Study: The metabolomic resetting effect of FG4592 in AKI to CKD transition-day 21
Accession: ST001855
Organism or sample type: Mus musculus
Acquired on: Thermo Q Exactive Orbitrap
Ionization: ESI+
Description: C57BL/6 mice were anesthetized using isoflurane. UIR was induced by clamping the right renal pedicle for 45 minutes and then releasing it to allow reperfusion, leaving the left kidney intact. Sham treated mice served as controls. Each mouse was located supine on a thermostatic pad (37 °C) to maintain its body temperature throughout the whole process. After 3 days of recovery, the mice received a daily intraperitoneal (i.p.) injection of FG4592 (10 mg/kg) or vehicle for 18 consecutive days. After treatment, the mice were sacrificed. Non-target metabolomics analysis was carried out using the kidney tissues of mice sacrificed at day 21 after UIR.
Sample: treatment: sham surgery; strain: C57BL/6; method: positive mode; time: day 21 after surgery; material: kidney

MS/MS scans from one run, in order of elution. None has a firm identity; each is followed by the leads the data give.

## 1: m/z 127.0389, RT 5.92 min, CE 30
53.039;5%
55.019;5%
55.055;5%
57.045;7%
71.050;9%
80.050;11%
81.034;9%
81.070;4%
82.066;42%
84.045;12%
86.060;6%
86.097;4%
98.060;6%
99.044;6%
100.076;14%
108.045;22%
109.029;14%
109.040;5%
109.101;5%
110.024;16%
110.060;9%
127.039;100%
Losses from the precursor: H2O to 109.029, CO to 99.044, CH2O2 to 81.034, C2H2O3 to 53.039. Low-mass fragments fit 109.029 C6H5O2+, 99.044 C5H7O2+, 81.034 C5H5O+, 71.050 C4H7O+, 55.055 C4H7+, 55.019 C3H3O+.

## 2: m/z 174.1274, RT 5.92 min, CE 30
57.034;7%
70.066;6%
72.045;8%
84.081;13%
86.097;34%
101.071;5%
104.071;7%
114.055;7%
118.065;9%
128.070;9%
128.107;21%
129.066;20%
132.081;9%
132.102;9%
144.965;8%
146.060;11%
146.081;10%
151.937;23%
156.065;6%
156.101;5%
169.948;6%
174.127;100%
Ion formula probably C12H16N+. The spectrum may be mixed.

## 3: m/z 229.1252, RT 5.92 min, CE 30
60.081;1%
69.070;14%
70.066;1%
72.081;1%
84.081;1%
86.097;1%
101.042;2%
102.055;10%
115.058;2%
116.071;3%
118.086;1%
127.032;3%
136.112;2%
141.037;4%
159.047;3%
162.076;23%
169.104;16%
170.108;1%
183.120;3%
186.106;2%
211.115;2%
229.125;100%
Ion formula probably C12H21O2S+. The call may need more than this one scan.
Fragment ions: 69.070: C5H9+; 101.042: C5H9S+; 115.058: C6H11S+; 141.037: C7H9OS+ (C5H12O lost); 159.047: C7H11O2S+ (C5H10 lost); 169.104: C10H17S+ (C2H4O2 lost); 183.120: C11H19S+ (CH2O2 lost); 211.115: C12H19OS+ (H2O lost); 229.125: C12H21O2S+ precursor
